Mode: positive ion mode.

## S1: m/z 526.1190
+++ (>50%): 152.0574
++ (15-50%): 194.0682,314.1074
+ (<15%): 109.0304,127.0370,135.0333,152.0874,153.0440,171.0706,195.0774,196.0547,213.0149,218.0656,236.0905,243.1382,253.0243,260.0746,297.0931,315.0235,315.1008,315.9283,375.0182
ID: Ion C16H25N5O13P+, likely [M+H]+ of C16H24N5O13P; structure open. Class: Purine nucleotides. A better scan would help confirm this. Elutes at 17.3 min.
Peak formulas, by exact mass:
- 196.0547: C4H10N3O6+

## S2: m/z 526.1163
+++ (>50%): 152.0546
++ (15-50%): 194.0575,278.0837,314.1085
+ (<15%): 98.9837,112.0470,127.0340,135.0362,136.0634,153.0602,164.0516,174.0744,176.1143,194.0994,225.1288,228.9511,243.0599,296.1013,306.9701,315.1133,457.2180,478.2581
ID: Ion C16H25N5O13P+, likely [M+H]+ of C16H24N5O13P; structure open. Class: Purine nucleotides. A better scan would help confirm this. Elutes at 17.7 min.
Peak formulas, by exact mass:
- 176.1143: C5H14N5O2+
- 152.0546: C4H10NO5+

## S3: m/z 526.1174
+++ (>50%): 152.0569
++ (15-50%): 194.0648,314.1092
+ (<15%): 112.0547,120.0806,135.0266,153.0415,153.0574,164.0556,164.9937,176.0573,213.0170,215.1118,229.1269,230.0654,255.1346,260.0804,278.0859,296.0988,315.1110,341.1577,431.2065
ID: Ion C16H25N5O13P+, likely [M+H]+ of C16H24N5O13P; structure open. Elutes at 18.4 min.
Peak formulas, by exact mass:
- 194.0648: C6H12NO6+

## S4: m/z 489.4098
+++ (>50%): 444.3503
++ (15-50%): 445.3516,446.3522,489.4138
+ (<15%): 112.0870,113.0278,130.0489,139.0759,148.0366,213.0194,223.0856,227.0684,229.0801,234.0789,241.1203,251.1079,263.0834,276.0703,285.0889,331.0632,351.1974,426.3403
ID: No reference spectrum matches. No formula scored well. Mass differences fit C2H7N to 444.3503. Elutes at 18.6 min.

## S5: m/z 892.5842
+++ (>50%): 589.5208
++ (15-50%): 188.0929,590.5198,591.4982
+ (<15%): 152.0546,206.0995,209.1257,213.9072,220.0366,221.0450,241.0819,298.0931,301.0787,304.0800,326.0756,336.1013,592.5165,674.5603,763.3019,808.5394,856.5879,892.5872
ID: Ion formula probably C46H87NO13P+. A better scan would help confirm this. Elutes at 18.9 min.
Peak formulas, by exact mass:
- 892.5872: C46H87NO13P+ (precursor)
- 591.4982: C37H67O5+
- 589.5208: C38H69O4+
- 298.0931: C13H16NO7+
- 241.0819: C8H18O6P+
- 221.0450: C11H9O5+
- 220.0366: C7H11NO5P+
- 188.0929: C8H14NO4+
- 152.0546: C4H10NO5+

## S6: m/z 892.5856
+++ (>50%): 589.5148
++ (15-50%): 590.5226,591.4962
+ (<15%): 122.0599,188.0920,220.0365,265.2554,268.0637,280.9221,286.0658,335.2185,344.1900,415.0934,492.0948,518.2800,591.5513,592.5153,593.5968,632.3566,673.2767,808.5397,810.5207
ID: Ion formula probably C46H87NO13P+. A better scan would help confirm this. Elutes at 18.9 min.
Peak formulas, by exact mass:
- 593.5968: C43H77+
- 591.5513: C35H76O4P+
- 590.5226: C34H73NO4P+
- 344.1900: C13H30NO9+
- 335.2185: C20H31O4+
- 265.2554: C18H33O+
- 220.0365: C7H11NO5P+
- 188.0920: C8H14NO4+

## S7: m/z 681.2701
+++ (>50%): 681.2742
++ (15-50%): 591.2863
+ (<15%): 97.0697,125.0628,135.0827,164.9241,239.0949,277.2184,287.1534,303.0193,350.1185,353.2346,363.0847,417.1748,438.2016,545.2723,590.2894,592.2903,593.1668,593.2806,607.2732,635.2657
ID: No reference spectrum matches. No formula scored well. Mass differences fit CH2O2 to 635.2657, C2H2O3 to 607.2732. Elutes at 19.1 min.

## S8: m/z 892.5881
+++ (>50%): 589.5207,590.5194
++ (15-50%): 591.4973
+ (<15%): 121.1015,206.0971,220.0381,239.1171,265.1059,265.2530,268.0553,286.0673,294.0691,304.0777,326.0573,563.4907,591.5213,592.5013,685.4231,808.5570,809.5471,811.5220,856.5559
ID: Ion formula probably C46H87NO13P+. Elutes at 19.3 min.
Peak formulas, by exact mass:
- 591.4973: C37H67O5+
- 589.5207: C38H69O4+
- 265.2530: C18H33O+
- 206.0971: C15H12N+
- 121.1015: C9H13+

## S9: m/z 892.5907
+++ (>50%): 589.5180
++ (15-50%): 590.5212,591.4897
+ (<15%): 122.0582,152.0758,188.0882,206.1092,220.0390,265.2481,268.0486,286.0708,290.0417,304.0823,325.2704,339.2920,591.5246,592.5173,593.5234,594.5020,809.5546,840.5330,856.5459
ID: Ion formula probably C46H87NO13P+. Elutes at 19.3 min.
Peak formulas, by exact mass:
- 589.5180: C38H69O4+
- 325.2704: C20H37O3+

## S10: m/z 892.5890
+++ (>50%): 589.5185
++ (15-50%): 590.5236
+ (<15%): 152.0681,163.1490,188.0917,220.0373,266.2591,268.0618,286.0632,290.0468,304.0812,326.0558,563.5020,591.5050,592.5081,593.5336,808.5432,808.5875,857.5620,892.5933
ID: Ion formula probably C46H87NO13P+. Elutes at 19.4 min.
Peak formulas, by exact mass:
- 892.5933: C46H87NO13P+ (precursor)
- 589.5185: C38H69O4+
- 188.0917: C8H14NO4+

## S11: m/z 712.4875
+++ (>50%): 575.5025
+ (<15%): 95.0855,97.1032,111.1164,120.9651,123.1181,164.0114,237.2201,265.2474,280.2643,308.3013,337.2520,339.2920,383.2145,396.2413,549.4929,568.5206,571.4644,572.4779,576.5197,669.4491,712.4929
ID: Likely the lipid PE 34:4 (C39H70NO8P, [M+H]+). Elutes at 19.5 min.
Peak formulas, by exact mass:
- 712.4929: C39H71NO8P+ (precursor)
- 669.4491: C37H66O8P+ (loss of C2H5N)
- 575.5025: C37H67O4+
- 549.4929: C35H65O4+
- 280.2643: C18H34NO+
- 237.2201: C16H29O+

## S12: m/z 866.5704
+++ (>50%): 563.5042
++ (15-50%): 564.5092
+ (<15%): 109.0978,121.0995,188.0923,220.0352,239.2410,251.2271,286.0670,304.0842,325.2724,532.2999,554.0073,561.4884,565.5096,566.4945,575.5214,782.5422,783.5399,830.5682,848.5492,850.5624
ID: Ion formula probably C44H85NO13P+. Elutes at 19.6 min.
Peak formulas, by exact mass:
- 563.5042: C36H67O4+
- 561.4884: C36H65O4+
- 220.0352: C7H11NO5P+

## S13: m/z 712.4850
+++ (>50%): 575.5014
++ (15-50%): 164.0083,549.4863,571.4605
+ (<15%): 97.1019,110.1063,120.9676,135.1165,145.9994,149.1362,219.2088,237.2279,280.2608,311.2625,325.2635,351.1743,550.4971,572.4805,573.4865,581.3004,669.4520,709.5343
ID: A weak lead: PE 34:4, C39H70NO8P, [M+H]+. A better scan would help confirm this. Elutes at 19.6 min.
Peak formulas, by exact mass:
- 669.4520: C37H66O8P+ (loss of C2H5N)
- 573.4865: C37H65O4+
- 572.4805: C33H67NO4P+
- 549.4863: C35H65O4+
- 280.2608: C18H34NO+
- 219.2088: C16H27+
- 145.9994: C4H5NO3P+
- 135.1165: C10H15+
- 120.9676: C2H2O4P+
- 97.1019: C7H13+

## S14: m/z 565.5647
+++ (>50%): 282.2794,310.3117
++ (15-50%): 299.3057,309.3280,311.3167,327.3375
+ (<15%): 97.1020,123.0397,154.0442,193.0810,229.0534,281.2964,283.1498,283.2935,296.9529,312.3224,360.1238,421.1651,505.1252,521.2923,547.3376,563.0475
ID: [M+H]+ of C36H72N2O2; a weak lead is N-[2-(hexadecanoylamino)ethyl]octadecanamide, CCCCCCCCCCCCCCCCCC(=O)NCCNC(=O)CCCCCCCCCCCCCCC or something close to it. Class: Fatty Acyls. Elutes at 19.7 min.
Peak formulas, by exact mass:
- 327.3375: C20H43N2O+
- 310.3117: C20H40NO+
- 309.3280: C20H41N2+
- 299.3057: C18H39N2O+
- 282.2794: C18H36NO+
- 281.2964: C18H37N2+
- 97.1020: C7H13+
Chance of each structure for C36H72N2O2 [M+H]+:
- N-[2-(hexadecanoylamino)ethyl]octadecanamide, CCCCCCCCCCCCCCCCCC(=O)NCCNC(=O)CCCCCCCCCCCCCCC: 43%
- none of these: 57%

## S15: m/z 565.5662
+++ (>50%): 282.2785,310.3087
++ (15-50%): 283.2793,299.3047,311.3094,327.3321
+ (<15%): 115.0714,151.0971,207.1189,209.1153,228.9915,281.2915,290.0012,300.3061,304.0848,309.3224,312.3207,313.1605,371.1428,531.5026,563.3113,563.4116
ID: [M+H]+ of C36H72N2O2; probably N-[2-(hexadecanoylamino)ethyl]octadecanamide, CCCCCCCCCCCCCCCCCC(=O)NCCNC(=O)CCCCCCCCCCCCCCC or a near isomer. Class: Fatty Acyls. A better scan would help confirm this. Elutes at 19.7 min.
Peak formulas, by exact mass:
- 310.3087: C20H40NO+
- 299.3047: C18H39N2O+
- 282.2785: C18H36NO+
Chance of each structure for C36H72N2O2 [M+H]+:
- N-[2-(hexadecanoylamino)ethyl]octadecanamide, CCCCCCCCCCCCCCCCCC(=O)NCCNC(=O)CCCCCCCCCCCCCCC: 73%
- none of these: 27%

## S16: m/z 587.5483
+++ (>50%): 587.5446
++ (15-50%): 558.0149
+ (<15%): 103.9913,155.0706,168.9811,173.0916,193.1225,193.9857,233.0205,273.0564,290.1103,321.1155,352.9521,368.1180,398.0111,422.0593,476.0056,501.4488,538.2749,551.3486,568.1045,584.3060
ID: Ion formula C36H72N2NaO2+; adduct and structure open. Another ion of the same compound would help confirm this. Elutes at 19.8 min.

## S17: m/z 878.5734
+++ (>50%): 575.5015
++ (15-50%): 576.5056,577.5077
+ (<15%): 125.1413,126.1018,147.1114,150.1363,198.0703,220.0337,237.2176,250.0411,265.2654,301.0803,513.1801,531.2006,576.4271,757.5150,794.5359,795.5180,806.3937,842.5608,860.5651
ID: Ion formula probably C45H85NO13P+. Elutes at 19.9 min.
Peak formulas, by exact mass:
- 860.5651: C45H83NO12P+ (loss of H2O)
- 576.4271: C34H58NO6+

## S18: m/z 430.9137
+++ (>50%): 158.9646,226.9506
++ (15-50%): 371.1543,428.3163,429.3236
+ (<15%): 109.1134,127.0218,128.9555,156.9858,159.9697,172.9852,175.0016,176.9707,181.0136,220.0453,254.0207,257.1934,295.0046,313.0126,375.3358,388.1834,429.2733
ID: Reads as inorganic or metal-containing ion. A better scan would help confirm this. Elutes at 20.2 min.

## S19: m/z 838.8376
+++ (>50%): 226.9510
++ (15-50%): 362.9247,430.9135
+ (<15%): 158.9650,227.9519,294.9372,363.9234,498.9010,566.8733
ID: Reads as salt cluster ion (C9H8O17F12P2Na7+). Elutes at 20.3 min.

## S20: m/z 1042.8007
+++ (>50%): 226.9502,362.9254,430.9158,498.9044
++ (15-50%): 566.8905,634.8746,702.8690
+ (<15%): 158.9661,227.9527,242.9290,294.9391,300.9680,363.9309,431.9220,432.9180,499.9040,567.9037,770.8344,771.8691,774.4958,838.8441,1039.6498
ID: Reads as salt cluster ion (C15H13O28F3Na15+). Elutes at 20.3 min.

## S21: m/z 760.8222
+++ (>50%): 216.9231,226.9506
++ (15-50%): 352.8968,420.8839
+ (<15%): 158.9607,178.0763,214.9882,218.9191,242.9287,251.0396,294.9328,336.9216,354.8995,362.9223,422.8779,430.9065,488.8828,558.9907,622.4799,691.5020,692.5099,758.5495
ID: Reads as salt cluster ion (C10H10O20ClNa12+). Elutes at 20.4 min.

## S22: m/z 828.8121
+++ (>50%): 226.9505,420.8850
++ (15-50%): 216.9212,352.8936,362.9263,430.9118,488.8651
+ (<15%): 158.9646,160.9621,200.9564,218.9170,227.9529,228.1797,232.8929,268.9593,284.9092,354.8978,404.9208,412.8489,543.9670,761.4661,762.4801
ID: Reads as salt cluster ion (C11H11O22ClNa13+). Elutes at 20.4 min.

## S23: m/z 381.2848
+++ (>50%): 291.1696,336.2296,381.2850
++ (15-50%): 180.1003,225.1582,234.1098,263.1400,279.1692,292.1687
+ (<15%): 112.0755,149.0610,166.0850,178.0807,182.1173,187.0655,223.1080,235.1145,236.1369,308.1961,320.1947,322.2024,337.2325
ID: Ion C20H37N4O3+, likely [M+H]+ of C20H36N4O3; structure open. Elutes at 20.5 min.
Peak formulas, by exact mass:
- 381.2850: C20H37N4O3+ (precursor)
- 336.2296: C18H30N3O3+ (loss of C2H7N)
- 308.1961: C16H26N3O3+ (loss of C4H11N)
- 279.1692: C15H23N2O3+
- 236.1369: C12H18N3O2+
- 225.1582: C12H21N2O2+
- 223.1080: C11H15N2O3+
- 182.1173: C10H16NO2+
- 149.0610: C9H9O2+
- 112.0755: C6H10NO+

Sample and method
Study organism: Colostethus panamansis
Acquired on: maXis
Run details: medium: R2A broth; setting: dorsal skin; extract: ethyl acetate
Project: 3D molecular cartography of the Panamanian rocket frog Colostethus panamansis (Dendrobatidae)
